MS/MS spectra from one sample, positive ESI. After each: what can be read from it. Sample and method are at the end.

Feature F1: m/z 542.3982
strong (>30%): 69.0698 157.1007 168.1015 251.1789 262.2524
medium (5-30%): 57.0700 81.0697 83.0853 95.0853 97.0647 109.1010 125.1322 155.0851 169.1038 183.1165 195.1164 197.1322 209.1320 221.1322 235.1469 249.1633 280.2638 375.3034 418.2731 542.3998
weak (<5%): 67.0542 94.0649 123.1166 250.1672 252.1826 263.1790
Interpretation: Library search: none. Tentative formulas, best first: C37H52NO2+ (score 0.84, explains 100%). Under C37H52NO2+: fragments: 418.2731 C28H36NO2+, 375.3034 C28H39+, 280.2638 C18H34NO+, 263.1790 C20H23+, 262.2524 C18H32N+, 251.1789 C19H23+, 249.1633 C19H21+, 235.1469 C18H19+, 221.1322 C17H17+, 209.1320 C16H17+, 197.1322 C15H17+, 195.1164 C15H15+, 183.1165 C14H15+, 168.1015 C9H14NO2+, 157.1007 C12H13+, 155.0851 C12H11+, 125.1322 C9H17+, 123.1166 C9H15+, 109.1010 C8H13+, 97.0647 C6H9O+, 95.0853 C7H11+, 94.0649 C6H8N+, 83.0853 C6H11+, 81.0697 C6H9+, 69.0698 C5H9+, 67.0542 C5H7+, 57.0700 C4H9+. Observed at 10.2 min.

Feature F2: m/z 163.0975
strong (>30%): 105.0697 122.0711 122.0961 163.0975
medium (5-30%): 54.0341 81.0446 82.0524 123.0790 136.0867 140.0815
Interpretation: Ion formula C8H11N4+; adduct and structure open. Observed at 10.0 min.

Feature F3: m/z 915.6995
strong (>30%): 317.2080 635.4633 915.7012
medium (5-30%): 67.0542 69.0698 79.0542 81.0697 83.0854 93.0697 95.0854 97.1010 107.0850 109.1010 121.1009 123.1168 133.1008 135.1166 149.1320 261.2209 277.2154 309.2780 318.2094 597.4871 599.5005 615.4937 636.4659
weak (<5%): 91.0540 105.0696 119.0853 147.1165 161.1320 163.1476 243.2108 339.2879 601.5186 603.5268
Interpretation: Likely formula C57H96O7 ([M+Na]+, ion C57H96NaO7+). (p = 0.77). Observed at 11.8 min.
Assigned peaks: 915.7012 C57H96NaO7+ precursor; 635.4633 C39H64NaO5+; 615.4937 C37H68NaO5+; 601.5186 C39H69O4+; 597.4871 C39H65O4+; 339.2879 C21H39O3+; 317.2080 C18H30NaO3+; 309.2780 C20H37O2+; 277.2154 C18H29O2+; 261.2209 C18H29O+; 243.2108 C18H27+; 163.1476 C12H19+; 161.1320 C12H17+; 149.1320 C11H17+; 147.1165 C11H15+; 135.1166 C10H15+; 133.1008 C10H13+; 123.1168 C9H15+; 121.1009 C9H13+; 119.0853 C9H11+; 109.1010 C8H13+; 107.0850 C8H11+; 105.0696 C8H9+; 97.1010 C7H13+; 95.0854 C7H11+; 93.0697 C7H9+; 91.0540 C7H7+; 83.0854 C6H11+; 81.0697 C6H9+; 79.0542 C6H7+; 69.0698 C5H9+; 67.0542 C5H7+

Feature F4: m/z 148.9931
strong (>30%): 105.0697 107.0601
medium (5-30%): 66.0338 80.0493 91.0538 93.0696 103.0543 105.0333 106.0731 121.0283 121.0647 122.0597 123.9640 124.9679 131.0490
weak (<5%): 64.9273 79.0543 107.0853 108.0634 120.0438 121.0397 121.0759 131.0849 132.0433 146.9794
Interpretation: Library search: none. No confident formula. Observed at 12.1 min.

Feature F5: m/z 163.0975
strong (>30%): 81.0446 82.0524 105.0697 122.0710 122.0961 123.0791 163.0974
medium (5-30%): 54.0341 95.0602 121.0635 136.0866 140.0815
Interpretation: Ion formula C8H11N4+; adduct and structure open. (p = 1.00). Observed at 11.2 min.
Assigned peaks: 163.0974 C8H11N4+ precursor; 136.0866 C7H10N3+; 123.0791 C6H9N3+•; 122.0710 C6H8N3+; 95.0602 C5H7N2+; 81.0446 C4H5N2+; 54.0341 C3H4N+

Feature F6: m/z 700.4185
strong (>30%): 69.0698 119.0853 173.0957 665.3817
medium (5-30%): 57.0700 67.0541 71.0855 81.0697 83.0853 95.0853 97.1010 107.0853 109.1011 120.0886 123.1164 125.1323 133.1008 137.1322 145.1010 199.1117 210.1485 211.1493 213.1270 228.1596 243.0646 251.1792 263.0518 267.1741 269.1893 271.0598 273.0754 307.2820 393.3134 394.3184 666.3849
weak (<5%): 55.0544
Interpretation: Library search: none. Tentative formulas, best first: C43H58NO7+ (score 0.34, explains 88%). Neutral losses: H2O + NH3 to 665.3817. Low-mass fragments fit 145.1010 C11H13+, 137.1322 C10H17+, 133.1008 C10H13+, 125.1323 C9H17+, 123.1164 C9H15+, 119.0853 C9H11+, 109.1011 C8H13+, 107.0853 C8H11+, 97.1010 C7H13+, 95.0853 C7H11+, 83.0853 C6H11+, 81.0697 C6H9+, 71.0855 C5H11+, 69.0698 C5H9+, 67.0541 C5H7+, 57.0700 C4H9+. Observed at 9.8 min.

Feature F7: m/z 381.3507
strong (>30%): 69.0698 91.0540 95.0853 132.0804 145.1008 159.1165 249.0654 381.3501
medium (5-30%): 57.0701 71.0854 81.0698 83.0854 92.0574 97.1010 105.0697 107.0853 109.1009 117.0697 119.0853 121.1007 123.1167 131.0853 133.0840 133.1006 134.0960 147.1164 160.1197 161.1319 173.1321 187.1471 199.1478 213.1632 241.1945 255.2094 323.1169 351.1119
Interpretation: Likely formula C28H48O2 ([M+H-2H2O]+, ion C28H45+). Likely class: Steroids and steroid derivatives. (p = 0.79). Observed at 10.4 min.
Assigned peaks: 381.3501 C28H45+ precursor; 255.2094 C19H27+; 241.1945 C18H25+; 213.1632 C16H21+; 199.1478 C15H19+; 187.1471 C14H19+; 173.1321 C13H17+; 161.1319 C12H17+; 159.1165 C12H15+; 147.1164 C11H15+; 145.1008 C11H13+; 133.1006 C10H13+; 131.0853 C10H11+; 123.1167 C9H15+; 121.1007 C9H13+; 119.0853 C9H11+; 117.0697 C9H9+; 109.1009 C8H13+; 107.0853 C8H11+; 105.0697 C8H9+; 97.1010 C7H13+; 95.0853 C7H11+; 91.0540 C7H7+; 83.0854 C6H11+; 81.0698 C6H9+; 71.0854 C5H11+; 69.0698 C5H9+; 57.0701 C4H9+

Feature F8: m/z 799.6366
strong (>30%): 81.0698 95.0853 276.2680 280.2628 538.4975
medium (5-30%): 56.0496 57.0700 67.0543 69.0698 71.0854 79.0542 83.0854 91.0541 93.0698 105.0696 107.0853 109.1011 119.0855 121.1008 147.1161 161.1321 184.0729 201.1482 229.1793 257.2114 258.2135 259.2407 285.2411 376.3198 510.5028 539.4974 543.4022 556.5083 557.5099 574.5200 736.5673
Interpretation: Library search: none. No confident formula. Low-mass fragments fit 161.1321 C12H17+, 147.1161 C11H15+, 121.1008 C9H13+, 119.0855 C9H11+, 109.1011 C8H13+, 107.0853 C8H11+, 105.0696 C8H9+, 95.0853 C7H11+, 93.0698 C7H9+, 91.0541 C7H7+, 83.0854 C6H11+, 81.0698 C6H9+, 79.0542 C6H7+, 71.0854 C5H11+, 69.0698 C5H9+, 67.0543 C5H7+, 57.0700 C4H9+, 56.0496 C3H6N+. Observed at 10.0 min.

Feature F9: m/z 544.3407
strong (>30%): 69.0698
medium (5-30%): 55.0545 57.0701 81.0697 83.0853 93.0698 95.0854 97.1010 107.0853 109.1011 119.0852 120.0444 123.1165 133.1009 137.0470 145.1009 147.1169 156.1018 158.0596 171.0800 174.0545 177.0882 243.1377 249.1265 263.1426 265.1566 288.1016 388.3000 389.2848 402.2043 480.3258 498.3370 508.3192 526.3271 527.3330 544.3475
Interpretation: Ion formula probably C27H50N3O6S+. (p = 0.59). Observed at 9.6 min.
Assigned peaks: 508.3192 C27H46N3O4S+; 480.3258 C26H46N3O3S+; 402.2043 C18H32N3O5S+; 243.1377 C16H19O2+; 174.0545 C10H8NO2+; 171.0800 C12H11O+; 158.0596 C10H8NO+; 156.1018 C8H14NO2+; 147.1169 C11H15+; 145.1009 C11H13+; 137.0470 C7H7NO2+•; 133.1009 C10H13+; 123.1165 C9H15+; 120.0444 C7H6NO+; 119.0852 C9H11+; 109.1011 C8H13+; 107.0853 C8H11+; 97.1010 C7H13+; 95.0854 C7H11+; 93.0698 C7H9+; 83.0853 C6H11+; 81.0697 C6H9+; 69.0698 C5H9+; 57.0701 C4H9+; 55.0545 C4H7+

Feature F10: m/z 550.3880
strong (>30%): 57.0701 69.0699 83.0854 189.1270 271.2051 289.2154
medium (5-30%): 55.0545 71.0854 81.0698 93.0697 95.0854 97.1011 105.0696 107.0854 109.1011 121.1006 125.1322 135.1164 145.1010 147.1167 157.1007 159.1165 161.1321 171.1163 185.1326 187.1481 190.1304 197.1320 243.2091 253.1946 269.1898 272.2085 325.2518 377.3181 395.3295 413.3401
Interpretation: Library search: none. Tentative formulas, best first: C35H52NO4+ (score 0.86, explains 94%). Under C35H52NO4+: main product ions: 413.3401 C28H45O2+, 395.3295 C28H43O+, 325.2518 C23H33O+, 289.2154 C19H29O2+, 271.2051 C19H27O+, 269.1898 C19H25O+, 253.1946 C19H25+, 197.1320 C15H17+, 189.1270 C13H17O+, 187.1481 C14H19+, 185.1326 C14H17+, 171.1163 C13H15+, 161.1321 C12H17+, 159.1165 C12H15+, 157.1007 C12H13+, 147.1167 C11H15+, 145.1010 C11H13+, 135.1164 C10H15+, 125.1322 C9H17+, 121.1006 C9H13+, 109.1011 C8H13+, 107.0854 C8H11+, 105.0696 C8H9+, 97.1011 C7H13+, 95.0854 C7H11+, 93.0697 C7H9+, 83.0854 C6H11+, 81.0698 C6H9+, 71.0854 C5H11+, 69.0699 C5H9+, 57.0701 C4H9+, 55.0545 C4H7+. Observed at 9.3 min.

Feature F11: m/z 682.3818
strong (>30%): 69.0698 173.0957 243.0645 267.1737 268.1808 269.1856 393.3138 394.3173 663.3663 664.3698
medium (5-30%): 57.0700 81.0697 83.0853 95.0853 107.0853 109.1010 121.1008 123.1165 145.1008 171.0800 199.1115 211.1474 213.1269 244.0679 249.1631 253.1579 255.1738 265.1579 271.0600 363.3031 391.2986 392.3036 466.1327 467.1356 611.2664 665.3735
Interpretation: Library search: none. Tentative formulas, best first: C41H52N3O6+ (score 0.13, explains 90%). Neutral losses: H2O to 664.3698. Low-mass fragments fit 145.1008 C11H13+, 123.1165 C9H15+, 121.1008 C9H13+, 109.1010 C8H13+, 107.0853 C8H11+, 95.0853 C7H11+, 83.0853 C6H11+, 81.0697 C6H9+, 69.0698 C5H9+, 57.0700 C4H9+. Observed at 9.5 min.

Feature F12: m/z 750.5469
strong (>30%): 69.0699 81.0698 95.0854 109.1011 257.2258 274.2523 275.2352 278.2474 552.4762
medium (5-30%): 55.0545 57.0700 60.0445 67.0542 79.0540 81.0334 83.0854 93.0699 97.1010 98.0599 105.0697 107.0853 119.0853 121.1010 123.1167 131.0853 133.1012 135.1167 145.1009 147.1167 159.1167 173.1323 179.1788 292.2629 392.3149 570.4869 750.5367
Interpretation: A weak lead: HexCer 37:5;O3, C43H75NO9, [M+H]+. (p = 0.76). Observed at 9.5 min.
Assigned peaks: 570.4869 C37H64NO3+; 552.4762 C37H62NO2+; 392.3149 C24H42NO3+; 292.2629 C19H34NO+; 278.2474 C18H32NO+; 274.2523 C19H32N+; 257.2258 C19H29+; 179.1788 C13H23+; 173.1323 C13H17+; 159.1167 C12H15+; 147.1167 C11H15+; 145.1009 C11H13+; 135.1167 C10H15+; 133.1012 C10H13+; 131.0853 C10H11+; 123.1167 C9H15+; 121.1010 C9H13+; 119.0853 C9H11+; 109.1011 C8H13+; 107.0853 C8H11+; 105.0697 C8H9+; 98.0599 C5H8NO+; 97.1010 C7H13+; 95.0854 C7H11+; 93.0699 C7H9+; 83.0854 C6H11+; 81.0698 C6H9+; 81.0334 C5H5O+; 79.0540 C6H7+; 69.0699 C5H9+; 67.0542 C5H7+; 60.0445 C2H6NO+; 57.0700 C4H9+; 55.0545 C4H7+

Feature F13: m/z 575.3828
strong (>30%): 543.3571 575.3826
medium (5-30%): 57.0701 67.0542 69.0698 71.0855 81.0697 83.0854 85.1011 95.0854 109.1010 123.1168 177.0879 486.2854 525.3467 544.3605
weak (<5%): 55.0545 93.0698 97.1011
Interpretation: Ion formula probably C36H51N2O4+. (p = 0.58). Observed at 9.6 min.
Assigned peaks: 575.3826 C36H51N2O4+ precursor; 543.3571 C35H47N2O3+; 525.3467 C35H45N2O2+; 123.1168 C9H15+; 109.1010 C8H13+; 97.1011 C7H13+; 95.0854 C7H11+; 93.0698 C7H9+; 85.1011 C6H13+; 83.0854 C6H11+; 81.0697 C6H9+; 71.0855 C5H11+; 69.0698 C5H9+; 67.0542 C5H7+; 57.0701 C4H9+; 55.0545 C4H7+

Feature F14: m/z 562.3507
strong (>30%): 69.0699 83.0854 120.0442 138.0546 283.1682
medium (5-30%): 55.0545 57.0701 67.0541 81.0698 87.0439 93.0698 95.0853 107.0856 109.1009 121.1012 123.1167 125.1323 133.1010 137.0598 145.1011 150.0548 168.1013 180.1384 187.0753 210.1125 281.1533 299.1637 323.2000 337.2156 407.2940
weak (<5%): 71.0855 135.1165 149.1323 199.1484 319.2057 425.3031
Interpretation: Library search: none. Tentative formulas, best first: C35H48NO5+ (score 0.60, explains 100%). Under C35H48NO5+: fragments: 425.3031 C28H41O3+, 407.2940 C28H39O2+, 337.2156 C23H29O2+, 323.2000 C22H27O2+, 319.2057 C23H27O+, 299.1637 C19H23O3+, 283.1682 C19H23O2+, 281.1533 C19H21O2+, 210.1125 C11H16NO3+, 199.1484 C15H19+, 187.0753 C12H11O2+, 180.1384 C11H18NO+, 168.1013 C9H14NO2+, 150.0548 C8H8NO2+, 149.1323 C11H17+, 145.1011 C11H13+, 138.0546 C7H8NO2+, 137.0598 C8H9O2+, 135.1165 C10H15+, 133.1010 C10H13+, 125.1323 C9H17+, 123.1167 C9H15+, 121.1012 C9H13+, 120.0442 C7H6NO+, 109.1009 C8H13+, 107.0856 C8H11+, 95.0853 C7H11+, 93.0698 C7H9+, 87.0439 C4H7O2+, 83.0854 C6H11+, 81.0698 C6H9+, 71.0855 C5H11+, 69.0699 C5H9+, 67.0541 C5H7+, 57.0701 C4H9+, 55.0545 C4H7+. Observed at 9.3 min.

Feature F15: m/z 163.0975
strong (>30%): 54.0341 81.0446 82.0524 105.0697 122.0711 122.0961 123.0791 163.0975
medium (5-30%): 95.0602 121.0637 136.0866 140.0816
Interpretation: Ion formula C8H11N4+; adduct and structure open. (p = 1.00). Observed at 11.7 min.
Assigned peaks: 163.0975 C8H11N4+ precursor; 136.0866 C7H10N3+; 123.0791 C6H9N3+•; 122.0711 C6H8N3+; 95.0602 C5H7N2+; 81.0446 C4H5N2+; 54.0341 C3H4N+

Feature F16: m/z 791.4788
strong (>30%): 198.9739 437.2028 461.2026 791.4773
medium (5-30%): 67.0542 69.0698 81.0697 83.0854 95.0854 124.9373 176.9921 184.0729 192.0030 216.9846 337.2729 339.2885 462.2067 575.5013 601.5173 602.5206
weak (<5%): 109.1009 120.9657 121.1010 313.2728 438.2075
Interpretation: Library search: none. No confident formula. Low-mass fragments fit 95.0854 C7H11+, 83.0854 C6H11+, 81.0697 C6H9+, 69.0698 C5H9+, 67.0542 C5H7+. Observed at 12.1 min.

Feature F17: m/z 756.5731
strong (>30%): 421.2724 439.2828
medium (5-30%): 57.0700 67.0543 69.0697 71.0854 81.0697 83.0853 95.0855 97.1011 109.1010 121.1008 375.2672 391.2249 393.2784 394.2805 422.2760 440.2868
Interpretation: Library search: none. No confident formula. Low-mass fragments fit 121.1008 C9H13+, 109.1010 C8H13+, 97.1011 C7H13+, 95.0855 C7H11+, 83.0853 C6H11+, 81.0697 C6H9+, 71.0854 C5H11+, 69.0697 C5H9+, 67.0543 C5H7+, 57.0700 C4H9+. Observed at 11.8 min.

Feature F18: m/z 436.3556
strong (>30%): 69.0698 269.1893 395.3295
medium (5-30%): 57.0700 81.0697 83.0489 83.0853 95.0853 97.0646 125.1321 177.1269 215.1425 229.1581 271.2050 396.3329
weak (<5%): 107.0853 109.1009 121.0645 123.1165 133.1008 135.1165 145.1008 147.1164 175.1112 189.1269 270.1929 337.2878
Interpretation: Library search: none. Tentative formulas, best first: C30H46NO+ (score 0.51, explains 91%). Under C30H46NO+: peaks explained: 395.3295 C28H43O+, 337.2878 C25H37+, 271.2050 C19H27O+, 269.1893 C19H25O+, 229.1581 C16H21O+, 215.1425 C15H19O+, 189.1269 C13H17O+, 177.1269 C12H17O+, 175.1112 C12H15O+, 147.1164 C11H15+, 145.1008 C11H13+, 135.1165 C10H15+, 133.1008 C10H13+, 125.1321 C9H17+, 123.1165 C9H15+, 121.0645 C8H9O+, 109.1009 C8H13+, 107.0853 C8H11+, 97.0646 C6H9O+, 95.0853 C7H11+, 83.0853 C6H11+, 83.0489 C5H7O+, 81.0697 C6H9+, 69.0698 C5H9+, 57.0700 C4H9+. Observed at 10.1 min.

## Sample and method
Organism or sample type: Alternaria
Mass spectrometer: Q Exactive
Study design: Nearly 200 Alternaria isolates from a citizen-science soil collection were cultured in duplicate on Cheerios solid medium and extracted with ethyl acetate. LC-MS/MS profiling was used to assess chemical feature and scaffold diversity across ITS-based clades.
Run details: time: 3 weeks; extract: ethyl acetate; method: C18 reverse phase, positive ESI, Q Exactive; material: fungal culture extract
Project: Chemical and Genetic Fungal Diversity
Tags: LCMS, ALTERNARIA
